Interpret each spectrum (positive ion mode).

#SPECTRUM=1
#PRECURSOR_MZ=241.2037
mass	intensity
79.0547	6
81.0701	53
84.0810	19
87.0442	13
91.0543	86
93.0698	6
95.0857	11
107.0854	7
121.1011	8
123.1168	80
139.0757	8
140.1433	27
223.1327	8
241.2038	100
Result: By mass alone: 140.1433 C9H18N+, 84.0810 C5H10N+. Commonly read as 84.0810 (lysine or pipecolate immonium), though other structures fit. RT = 6.0 min

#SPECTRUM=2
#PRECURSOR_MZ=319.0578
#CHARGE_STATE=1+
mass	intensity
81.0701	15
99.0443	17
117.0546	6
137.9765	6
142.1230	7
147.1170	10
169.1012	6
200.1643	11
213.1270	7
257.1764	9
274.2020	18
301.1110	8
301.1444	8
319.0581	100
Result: Ion formula probably C14H16KO6+. Another ion of the same compound would help confirm this. RT = 6.3 min

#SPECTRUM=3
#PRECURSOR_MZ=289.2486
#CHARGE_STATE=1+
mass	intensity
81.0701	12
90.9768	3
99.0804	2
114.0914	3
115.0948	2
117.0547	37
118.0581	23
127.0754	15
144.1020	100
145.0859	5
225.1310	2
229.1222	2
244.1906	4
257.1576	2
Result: Formula candidates: C15H33N2O3+ (score 0.40, explains 71%). By mass alone: 145.0859 C7H13O3+, 144.1020 C7H14NO2+, 117.0547 C5H9O3+, 81.0701 C6H9+. RT = 6.3 min

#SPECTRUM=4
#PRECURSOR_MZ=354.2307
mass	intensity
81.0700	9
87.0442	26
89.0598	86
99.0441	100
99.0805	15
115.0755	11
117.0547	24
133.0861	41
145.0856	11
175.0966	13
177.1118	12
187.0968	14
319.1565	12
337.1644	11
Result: Formula candidates: C16H36NO5S+ (score 0.18, explains 83%). By mass alone: 133.0861 C6H13O3+, 117.0547 C5H9O3+, 115.0755 C6H11O2+, 99.0805 C6H11O+, 99.0441 C5H7O2+, 89.0598 C4H9O2+, 87.0442 C4H7O2+, 81.0700 C6H9+. Commonly read as 133.0861 (polyethylene glycol unit), 89.0598 (polyethylene glycol unit), though other structures fit. RT = 6.9 min

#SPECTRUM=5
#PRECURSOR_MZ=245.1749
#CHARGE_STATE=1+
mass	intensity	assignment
81.0701	27	C6H9+
85.0650	19	C5H9O+
93.0700	33	C7H9+
95.0856	27	C7H11+
135.0806	23
135.1169	100	C10H15+
149.1326	35	C11H17+ loss of C2H8O4
153.1275	42	C10H17O+ loss of C3H8O3
159.1170	40	C12H15+ loss of CH10O4
163.0756	26
169.0861	28
177.1275	52	C12H17O+ loss of CH8O3
195.1380	35	C12H19O2+ loss of CH6O2
213.1124	21
Result: C13H25O4+; most likely C13H24O4 as [M+H]+. No structure assigned. (p = 0.83). RT = 7.2 min.
Candidates for C13H24O4 [M+H]+, with the chance of each: methyl (3R)-3-hydroxy-11-oxododecanoate, COC(=O)CC(O)CCCCCCCC(C)=O: 14% | other: 86%

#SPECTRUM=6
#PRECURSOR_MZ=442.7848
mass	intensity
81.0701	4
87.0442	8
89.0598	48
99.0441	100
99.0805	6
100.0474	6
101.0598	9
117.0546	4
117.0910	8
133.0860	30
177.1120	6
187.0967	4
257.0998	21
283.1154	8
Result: By mass alone: 133.0860 C6H13O3+, 117.0910 C6H13O2+, 101.0598 C5H9O2+, 99.0805 C6H11O+, 99.0441 C5H7O2+, 89.0598 C4H9O2+, 87.0442 C4H7O2+. Commonly read as 133.0860 (polyethylene glycol unit), 89.0598 (polyethylene glycol unit), though other structures fit. RT = 7.3 min

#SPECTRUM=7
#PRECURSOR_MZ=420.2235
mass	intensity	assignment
81.0701	15	C6H9+
89.0598	43	C4H9O2+
99.0441	100	C5H7O2+
111.0442	25	C6H7O2+
117.0546	12	C5H9O3+
133.0861	30	C6H13O3+
137.0598	26	C8H9O2+
143.0703	19	C7H11O3+
155.0703	68	C8H11O3+
161.0810	20	C7H13O4+
173.0813	9	C8H13O4+
187.0965	29	C9H15O4+
217.1071	52	C10H17O5+
249.1333	48	C11H21O6+
Result: Ion formula probably C19H34NO9+. (p = 0.57). RT = 7.4 min

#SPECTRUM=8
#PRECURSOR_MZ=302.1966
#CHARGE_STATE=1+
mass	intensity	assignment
97.1014	35	C7H13+
99.0442	26	C5H7O2+
111.0442	85	C6H7O2+
111.0806	30	C7H11O+
115.0755	47	C6H11O2+
125.0963	56	C8H13O+
128.0706	34	C6H10NO2+
129.0547	25	C6H9O3+
142.1228	100	C8H16NO+
143.0704	41	C7H11O3+
160.1334	34	C8H18NO2+
161.0811	44	C7H13O4+
253.1436	40	C14H21O4+ loss of CH7NO
270.1703	69	C14H24NO4+ loss of CH4O
Result: C15H28NO5+; most likely C15H27NO5 as [M+H]+. No structure assigned. (p = 0.89). RT = 7.4 min

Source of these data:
Source given for the study: environmental samples
MS platform: Q Exactive
Study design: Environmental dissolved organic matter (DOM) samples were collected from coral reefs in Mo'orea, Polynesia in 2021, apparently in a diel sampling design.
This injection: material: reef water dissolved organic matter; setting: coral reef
Title: Moorea2021 Diel PearlJam Recharge
Keywords: Coral reefs, DOM
